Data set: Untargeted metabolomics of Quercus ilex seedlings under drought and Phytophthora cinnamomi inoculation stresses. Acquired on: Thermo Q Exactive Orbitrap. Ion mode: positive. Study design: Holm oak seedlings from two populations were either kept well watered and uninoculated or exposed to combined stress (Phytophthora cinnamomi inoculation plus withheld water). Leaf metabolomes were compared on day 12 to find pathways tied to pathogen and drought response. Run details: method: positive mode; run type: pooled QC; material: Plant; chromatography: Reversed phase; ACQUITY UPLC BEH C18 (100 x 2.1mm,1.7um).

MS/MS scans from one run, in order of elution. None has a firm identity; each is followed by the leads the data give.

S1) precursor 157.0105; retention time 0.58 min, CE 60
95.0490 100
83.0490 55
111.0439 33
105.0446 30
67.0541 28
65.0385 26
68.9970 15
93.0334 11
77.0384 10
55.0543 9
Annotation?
Unassigned. The spectrum may be mixed.

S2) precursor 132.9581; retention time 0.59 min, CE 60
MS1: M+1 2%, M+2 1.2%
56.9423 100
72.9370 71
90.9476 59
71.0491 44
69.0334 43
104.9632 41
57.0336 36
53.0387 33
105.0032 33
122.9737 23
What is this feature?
Likely iron adduct ion: FeC2H5O3+. Confidence 0.97.

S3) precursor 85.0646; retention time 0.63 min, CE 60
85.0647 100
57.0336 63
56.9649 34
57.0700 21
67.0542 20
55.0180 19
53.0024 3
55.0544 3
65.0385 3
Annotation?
C5H9O+; most likely C5H8O as [M+H]+. No structure assigned. Confidence 0.71. The spectrum may be mixed.
Annotated peaks: 55.0180 C3H3O+; 55.0544 C4H7+; 57.0336 C3H5O+; 57.0700 C4H9+; 67.0542 C5H7+; 85.0647 C5H9O+ (precursor)
Structure candidates, most likely first: 0.05 Cyclopentanone, O=C1CCCC1 as [M+H]+; 0.05 4-pentenal, C=CCCC=O as [M+H]+; 0.05 3-Hydroxy-2-pentanone, CCC(O)C(C)=O as [M+H-H2O]+; 0.85 none of these

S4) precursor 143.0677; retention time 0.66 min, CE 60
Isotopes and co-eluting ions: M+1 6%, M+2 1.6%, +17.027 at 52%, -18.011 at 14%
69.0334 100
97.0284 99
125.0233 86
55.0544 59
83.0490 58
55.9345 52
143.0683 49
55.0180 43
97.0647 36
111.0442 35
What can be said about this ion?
Small ions: 97.0284 C5H5O2+, 69.0334 C4H5O+.

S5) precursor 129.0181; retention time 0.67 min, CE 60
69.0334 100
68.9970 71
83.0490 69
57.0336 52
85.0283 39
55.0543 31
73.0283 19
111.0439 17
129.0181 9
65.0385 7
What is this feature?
C5H5O4+; most likely C5H4O4 as [M+H]+. No structure assigned. Confidence 0.85. The spectrum may be mixed.
Annotated peaks: 57.0336 C3H5O+; 68.9970 C3HO2+; 73.0283 C3H5O2+; 85.0283 C4H5O2+; 129.0181 C5H5O4+ (precursor)
Structure candidates for C5H4O4 [M+H]+, most likely first: 0.17 O=c1cc(O)occ1O (in silico); 0.05 4,6-dihydroxypyran-2-one, O=c1cc(O)cc(O)o1; 0.05 3,5-dihydroxypyran-2-one, O=c1occ(O)cc1O; 0.73 none of these

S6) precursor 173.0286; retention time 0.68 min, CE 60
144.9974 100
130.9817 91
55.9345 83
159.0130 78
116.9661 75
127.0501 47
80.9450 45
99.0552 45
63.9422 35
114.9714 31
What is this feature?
Reads as inorganic or metal-containing ion. Confidence 0.80. The spectrum may be mixed.

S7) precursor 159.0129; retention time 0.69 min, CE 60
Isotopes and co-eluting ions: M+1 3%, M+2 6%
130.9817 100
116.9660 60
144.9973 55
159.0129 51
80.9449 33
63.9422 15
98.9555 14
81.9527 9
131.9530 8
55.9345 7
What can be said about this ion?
Reads as inorganic or metal-containing ion. Confidence 0.80.

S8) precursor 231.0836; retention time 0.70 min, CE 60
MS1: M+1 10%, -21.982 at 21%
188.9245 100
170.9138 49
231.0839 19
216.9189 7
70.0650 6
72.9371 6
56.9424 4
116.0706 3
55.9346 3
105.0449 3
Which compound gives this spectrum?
Ion formula C8H16NaO6+; adduct and structure open. Another ion of the same compound would help confirm this. Some main peaks are unassigned, so the spectrum may be mixed.

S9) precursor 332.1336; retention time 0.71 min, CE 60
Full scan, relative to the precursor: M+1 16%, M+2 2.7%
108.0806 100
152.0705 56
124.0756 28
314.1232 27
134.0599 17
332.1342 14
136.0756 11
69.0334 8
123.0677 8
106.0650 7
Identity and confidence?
Tentatively Pyridoxine + O-Hex, Cc1ncc(COC2OC(CO)C(O)C(O)C2O)c(CO)c1O or a related isomer (C14H21NO8, [M+H]+). Class: Pyridines and derivatives. Confidence 0.67.
Annotated peaks: 69.0334 C4H5O+; 106.0650 C7H8N+; 108.0806 C7H10N+; 124.0756 C7H10NO+; 134.0599 C8H8NO+; 136.0756 C8H10NO+; 152.0705 C8H10NO2+; 314.1232 C14H20NO7+; 332.1342 C14H22NO8+ (precursor)
Structure candidates for C14H21NO8 [M+H]+, most likely first: 0.24 Pyridoxine + O-Hex, Cc1ncc(COC2OC(CO)C(O)C(O)C2O)c(CO)c1O; 0.06 Cc1ncc(COCC2OC(O)C(O)C(O)C2O)c(CO)c1O; 0.04 Cc1ncc(COC2(CO)OC(CO)C(O)C2O)c(CO)c1O; 0.66 none of these

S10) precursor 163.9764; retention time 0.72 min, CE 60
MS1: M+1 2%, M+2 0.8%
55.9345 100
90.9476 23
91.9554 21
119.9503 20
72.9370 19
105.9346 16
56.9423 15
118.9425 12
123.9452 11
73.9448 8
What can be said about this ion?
Reads as inorganic or metal-containing ion. Confidence 0.80.

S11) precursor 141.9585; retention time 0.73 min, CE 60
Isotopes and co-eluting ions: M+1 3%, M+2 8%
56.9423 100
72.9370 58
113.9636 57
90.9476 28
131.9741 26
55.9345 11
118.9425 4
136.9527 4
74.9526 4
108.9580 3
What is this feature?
Reads as inorganic or metal-containing ion. Confidence 0.80.

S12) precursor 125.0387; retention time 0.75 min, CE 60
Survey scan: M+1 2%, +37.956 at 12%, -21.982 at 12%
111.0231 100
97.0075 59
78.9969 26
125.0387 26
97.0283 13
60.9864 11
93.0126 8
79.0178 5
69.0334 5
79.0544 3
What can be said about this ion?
Likely aluminium adduct ion: AlC2H10O4+. Confidence 0.86.

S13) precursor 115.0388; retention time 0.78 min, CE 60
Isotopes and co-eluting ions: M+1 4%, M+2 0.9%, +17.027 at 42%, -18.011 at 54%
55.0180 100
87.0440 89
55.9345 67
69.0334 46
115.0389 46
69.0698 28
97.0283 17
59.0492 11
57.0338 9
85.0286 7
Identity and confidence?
C5H7O3+; most likely C5H6O3 as [M+H]+. No structure assigned. Confidence 0.80.
Annotated peaks: 55.0180 C3H3O+; 57.0338 C3H5O+; 59.0492 C3H7O+; 69.0334 C4H5O+; 85.0286 C4H5O2+; 87.0440 C4H7O2+; 97.0283 C5H5O2+; 115.0389 C5H7O3+ (precursor)
Structure candidates for C5H6O3 [M+H]+, most likely first: 0.06 CC1=C(O)C(=O)CO1; 0.04 1,4-dioxepin-6-one, O=C1COC=COC1; 0.03 methyl 2-oxobut-3-enoate, C=CC(=O)C(=O)OC; 0.87 none of these

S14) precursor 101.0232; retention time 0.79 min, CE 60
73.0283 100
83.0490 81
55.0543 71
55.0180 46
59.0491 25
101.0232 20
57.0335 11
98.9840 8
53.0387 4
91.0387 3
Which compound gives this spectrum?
C4H5O3+; most likely C4H4O3 as [M+H]+. No structure assigned. The spectrum may be mixed.

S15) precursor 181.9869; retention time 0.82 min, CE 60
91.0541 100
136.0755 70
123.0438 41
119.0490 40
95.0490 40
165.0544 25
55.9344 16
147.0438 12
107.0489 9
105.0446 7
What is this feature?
Reads as inorganic or metal-containing ion. This scan alone may not settle the call. Confidence 0.78. The spectrum may be mixed.
